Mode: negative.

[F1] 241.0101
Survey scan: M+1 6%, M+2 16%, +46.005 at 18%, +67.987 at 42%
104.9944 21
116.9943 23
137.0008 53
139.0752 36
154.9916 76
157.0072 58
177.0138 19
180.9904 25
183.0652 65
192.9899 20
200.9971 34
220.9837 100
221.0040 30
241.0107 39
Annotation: Ion formula C6H4F7O2-; adduct and structure open. Confidence 0.97. Elutes at 345 s. Collision energy 40.
Assigned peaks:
- m/z 241.0107 C6H4F7O2- (precursor)
- m/z 221.0040 C6H3F6O2- (loss of HF)
- m/z 177.0138 C5H3F6- (loss of CHFO2)
- m/z 157.0072 C5H2F5- (loss of CH2F2O2)
- m/z 154.9916 C5F5- (loss of CH4F2O2)
- m/z 137.0008 C5HF4-
- m/z 116.9943 C5F3-
- m/z 104.9944 C4F3-

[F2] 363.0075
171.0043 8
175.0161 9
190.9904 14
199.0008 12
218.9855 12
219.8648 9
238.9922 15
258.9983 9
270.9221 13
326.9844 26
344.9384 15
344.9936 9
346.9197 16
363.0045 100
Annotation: Mass differences fit 2 H2O to 326.9844. The spectrum may be mixed. Elutes at 349 s. Collision energy 40.

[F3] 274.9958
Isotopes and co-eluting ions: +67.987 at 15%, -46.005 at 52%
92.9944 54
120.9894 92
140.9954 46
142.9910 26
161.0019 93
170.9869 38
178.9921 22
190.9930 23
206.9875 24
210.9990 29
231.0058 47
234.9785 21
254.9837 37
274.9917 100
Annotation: Mass differences fit CO2 to 231.0058. Elutes at 346 s. Collision energy 40.

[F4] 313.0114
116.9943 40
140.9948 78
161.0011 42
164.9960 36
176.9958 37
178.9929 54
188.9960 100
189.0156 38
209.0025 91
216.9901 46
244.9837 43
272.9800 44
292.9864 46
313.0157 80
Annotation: Reads as metal adduct ion. Confidence 0.51. The spectrum may be mixed. Elutes at 344 s. Collision energy 40.

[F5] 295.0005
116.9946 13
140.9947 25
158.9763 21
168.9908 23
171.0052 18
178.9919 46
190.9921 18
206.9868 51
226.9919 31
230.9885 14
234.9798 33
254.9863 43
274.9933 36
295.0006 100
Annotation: Mass differences fit HF to 274.9933, C2H4O2 to 234.9798. The spectrum may be mixed. Elutes at 347 s. Collision energy 40.

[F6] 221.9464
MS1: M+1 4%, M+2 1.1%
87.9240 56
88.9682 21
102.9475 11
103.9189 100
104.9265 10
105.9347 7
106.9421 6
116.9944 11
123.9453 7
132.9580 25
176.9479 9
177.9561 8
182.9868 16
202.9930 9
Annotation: Reads as inorganic or metal-containing ion. Confidence 0.80. Elutes at 345 s. Collision energy 40.

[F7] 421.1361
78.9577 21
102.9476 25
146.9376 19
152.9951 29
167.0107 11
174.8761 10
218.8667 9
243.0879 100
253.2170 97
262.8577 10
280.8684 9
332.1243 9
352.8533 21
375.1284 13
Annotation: Best ion formula, uncertain: C18H21N4O8-. This ion alone may not settle the call. The spectrum may be mixed. Elutes at 342 s. Collision energy 40.

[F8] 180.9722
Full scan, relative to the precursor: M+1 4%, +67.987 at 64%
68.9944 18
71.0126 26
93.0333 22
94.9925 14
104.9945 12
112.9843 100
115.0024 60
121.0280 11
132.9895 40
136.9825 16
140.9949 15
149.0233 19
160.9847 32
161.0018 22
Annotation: Mass differences fit CO2 to 136.9825. Elutes at 339 s. Collision energy 40.

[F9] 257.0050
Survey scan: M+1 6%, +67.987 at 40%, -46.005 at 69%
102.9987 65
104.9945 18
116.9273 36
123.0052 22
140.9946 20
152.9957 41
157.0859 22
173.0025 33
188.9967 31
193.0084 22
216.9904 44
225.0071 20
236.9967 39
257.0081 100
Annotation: Mass differences fit HF to 236.9967. Elutes at 346 s. Collision energy 40.

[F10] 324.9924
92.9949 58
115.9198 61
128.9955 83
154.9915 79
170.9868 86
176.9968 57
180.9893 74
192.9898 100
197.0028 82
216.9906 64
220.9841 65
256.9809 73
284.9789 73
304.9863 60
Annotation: Best ion formula, uncertain: C7H5F7NaO5-. This ion alone may not settle the call. Confidence 0.75. The spectrum may be mixed. Elutes at 349 s. Collision energy 40.
Assigned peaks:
- m/z 304.9863 C7H4F6NaO5- (loss of HF)
- m/z 216.9906 C6H2F5O3-
- m/z 197.0028 C4H3F6O2-

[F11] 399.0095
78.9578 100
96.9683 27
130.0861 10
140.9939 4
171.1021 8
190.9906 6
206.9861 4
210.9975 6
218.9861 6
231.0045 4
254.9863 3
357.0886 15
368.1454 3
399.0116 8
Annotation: Formula candidates: C10H13ClN4O9P- (score 0.25, explains 81%); C11H16N2O8PS2- (score 0.09, explains 89%). The spectrum may be mixed. Elutes at 341 s. Collision energy 40.

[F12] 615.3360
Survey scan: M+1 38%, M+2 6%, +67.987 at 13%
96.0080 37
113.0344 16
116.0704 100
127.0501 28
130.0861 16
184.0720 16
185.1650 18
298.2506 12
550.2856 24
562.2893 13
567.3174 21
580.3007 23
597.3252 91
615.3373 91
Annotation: Mass differences fit H2O to 597.3252. Elutes at 342 s. Collision energy 40.

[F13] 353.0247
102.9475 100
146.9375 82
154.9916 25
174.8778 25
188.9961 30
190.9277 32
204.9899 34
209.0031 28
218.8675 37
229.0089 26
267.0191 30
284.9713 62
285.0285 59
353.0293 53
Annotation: Reads as metal adduct ion. Confidence 0.52. The spectrum may be mixed. Elutes at 348 s. Collision energy 40.

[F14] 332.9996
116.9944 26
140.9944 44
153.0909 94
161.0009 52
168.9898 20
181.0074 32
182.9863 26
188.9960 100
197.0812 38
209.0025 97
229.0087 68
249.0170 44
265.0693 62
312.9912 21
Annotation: Unassigned. The spectrum may be mixed. Elutes at 344 s. Collision energy 40.

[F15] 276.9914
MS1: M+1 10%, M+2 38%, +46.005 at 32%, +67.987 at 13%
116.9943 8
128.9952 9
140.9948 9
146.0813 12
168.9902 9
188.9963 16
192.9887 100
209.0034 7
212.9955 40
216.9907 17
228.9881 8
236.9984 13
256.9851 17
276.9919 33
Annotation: Mass differences fit HF to 256.9851. Elutes at 344 s. Collision energy 40.

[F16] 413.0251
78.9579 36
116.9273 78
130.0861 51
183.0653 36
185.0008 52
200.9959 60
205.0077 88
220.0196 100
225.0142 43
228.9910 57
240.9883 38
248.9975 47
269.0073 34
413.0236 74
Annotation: Reads as metal adduct ion. Confidence 0.53. The spectrum may be mixed. Elutes at 346 s. Collision energy 40.

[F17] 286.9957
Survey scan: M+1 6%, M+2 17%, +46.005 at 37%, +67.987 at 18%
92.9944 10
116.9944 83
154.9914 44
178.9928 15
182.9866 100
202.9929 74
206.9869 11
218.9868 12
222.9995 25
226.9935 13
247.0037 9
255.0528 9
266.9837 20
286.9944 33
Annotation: Formula candidates: C9H7N2O7S- (score 0.08, explains 78%). Elutes at 342 s. Collision energy 40.

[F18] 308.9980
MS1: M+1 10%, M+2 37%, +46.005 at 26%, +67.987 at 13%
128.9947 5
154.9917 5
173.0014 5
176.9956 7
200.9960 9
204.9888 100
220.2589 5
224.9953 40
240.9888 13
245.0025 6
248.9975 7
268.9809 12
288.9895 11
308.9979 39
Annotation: Best ion formula, uncertain: C7H5F7NaO4-. This ion alone may not settle the call. Confidence 0.87. Elutes at 347 s. Collision energy 40.
Assigned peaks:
- m/z 308.9979 C7H5F7NaO4- (precursor)
- m/z 288.9895 C7H4F6NaO4- (loss of HF)
- m/z 245.0025 C5H4F7O3- (loss of C2HNaO)
- m/z 240.9888 C6H3F5NaO3- (loss of CH2F2O)
- m/z 224.9953 C6H3F5NaO2- (loss of CH2F2O2)
- m/z 200.9960 C6H2F5O2-
- m/z 173.0014 C5H2F5O-

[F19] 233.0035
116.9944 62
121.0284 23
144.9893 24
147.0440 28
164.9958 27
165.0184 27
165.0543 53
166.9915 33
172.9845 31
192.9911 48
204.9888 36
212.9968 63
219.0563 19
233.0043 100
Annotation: Best ion formula, uncertain: C7H3F6O2-. This ion alone may not settle the call. The spectrum may be mixed. Elutes at 343 s. Collision energy 40.

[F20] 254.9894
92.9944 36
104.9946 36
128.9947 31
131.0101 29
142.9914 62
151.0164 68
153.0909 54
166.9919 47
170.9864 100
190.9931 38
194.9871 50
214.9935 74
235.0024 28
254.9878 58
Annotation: Best ion formula, uncertain: C6H2F7O3-. A better scan would help confirm this. Confidence 0.74. The spectrum may be mixed. Elutes at 343 s. Collision energy 40.
Assigned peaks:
- m/z 254.9878 C6H2F7O3- (precursor)
- m/z 194.9871 C4HF6O2- (loss of C2HFO)
- m/z 190.9931 C5HF6O- (loss of CHFO2)
- m/z 170.9864 C5F5O- (loss of CH2F2O2)
- m/z 142.9914 C4F5-
- m/z 131.0101 C6H2F3-
- m/z 104.9946 C4F3-
- m/z 92.9944 C3F3-

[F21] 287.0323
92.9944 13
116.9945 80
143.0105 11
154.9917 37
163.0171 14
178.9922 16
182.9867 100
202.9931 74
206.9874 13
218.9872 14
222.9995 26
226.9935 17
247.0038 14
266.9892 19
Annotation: Best ion formula, uncertain: C12H12ClO6-. This ion alone may not settle the call. The spectrum may be mixed. Elutes at 345 s. Collision energy 40.

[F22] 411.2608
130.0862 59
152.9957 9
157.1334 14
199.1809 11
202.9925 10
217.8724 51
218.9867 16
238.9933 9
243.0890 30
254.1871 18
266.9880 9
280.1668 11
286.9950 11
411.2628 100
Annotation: Unknown. The spectrum may be mixed. Elutes at 341 s. Collision energy 40.

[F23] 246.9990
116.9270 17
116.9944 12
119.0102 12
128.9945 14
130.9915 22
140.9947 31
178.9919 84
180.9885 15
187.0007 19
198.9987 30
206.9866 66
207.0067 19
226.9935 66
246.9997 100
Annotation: C8H2F7O-; most likely C8H3F7O as [M-H]-. No structure assigned. The spectrum may be mixed. Elutes at 347 s. Collision energy 40.

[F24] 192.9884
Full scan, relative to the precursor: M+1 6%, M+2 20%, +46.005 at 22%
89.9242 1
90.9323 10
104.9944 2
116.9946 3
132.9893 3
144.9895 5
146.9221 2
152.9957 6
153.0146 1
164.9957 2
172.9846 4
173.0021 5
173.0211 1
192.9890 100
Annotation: Best ion formula, uncertain: C5F7-. This ion alone may not settle the call. Elutes at 346 s. Collision energy 40.

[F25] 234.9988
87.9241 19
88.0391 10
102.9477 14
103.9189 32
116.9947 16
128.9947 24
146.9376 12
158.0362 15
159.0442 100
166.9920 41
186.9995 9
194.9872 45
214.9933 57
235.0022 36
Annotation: Best ion formula, uncertain: C7H2F7O-. This ion alone may not settle the call. Much of the strong signal is not assigned to this ion. The spectrum may be mixed. Elutes at 345 s. Collision energy 40.

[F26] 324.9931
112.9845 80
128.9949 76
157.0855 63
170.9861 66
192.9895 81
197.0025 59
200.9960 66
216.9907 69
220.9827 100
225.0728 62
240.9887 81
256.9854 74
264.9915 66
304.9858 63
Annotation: Best ion formula, uncertain: C7H5F7NaO5-. This ion alone may not settle the call. Confidence 0.65. The spectrum may be mixed. Elutes at 345 s. Collision energy 40.
Assigned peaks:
- m/z 304.9858 C7H4F6NaO5- (loss of HF)
- m/z 256.9854 C6H3F5NaO4- (loss of CH2F2O)
- m/z 240.9887 C6H3F5NaO3- (loss of CH2F2O2)
- m/z 216.9907 C6H2F5O3-
- m/z 200.9960 C6H2F5O2-
- m/z 197.0025 C4H3F6O2-

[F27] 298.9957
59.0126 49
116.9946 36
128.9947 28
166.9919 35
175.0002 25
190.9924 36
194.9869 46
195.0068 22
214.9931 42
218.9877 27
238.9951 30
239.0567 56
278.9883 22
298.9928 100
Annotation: Mass differences fit HF to 278.9883. The spectrum may be mixed. Elutes at 347 s. Collision energy 40.

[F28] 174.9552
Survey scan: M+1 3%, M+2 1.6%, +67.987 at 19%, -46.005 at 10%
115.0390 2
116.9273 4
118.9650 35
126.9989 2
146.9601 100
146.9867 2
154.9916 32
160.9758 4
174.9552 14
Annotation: Reads as inorganic or metal-containing ion. Confidence 0.80. Elutes at 339 s. Collision energy 40.

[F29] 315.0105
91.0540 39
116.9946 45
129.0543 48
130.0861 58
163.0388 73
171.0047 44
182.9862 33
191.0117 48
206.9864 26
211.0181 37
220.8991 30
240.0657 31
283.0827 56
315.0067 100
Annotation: No annotation. The spectrum may be mixed. Elutes at 338 s. Collision energy 40.

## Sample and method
Source: Edwardsiella tarda
Instrument: Agilent 6470A
This injection: medium: M9 minimal medium; treatment: control (no arginine); strain: ATCC 15947; time: 5 h; material: Bacterial cells; sample source: Wild-type
Data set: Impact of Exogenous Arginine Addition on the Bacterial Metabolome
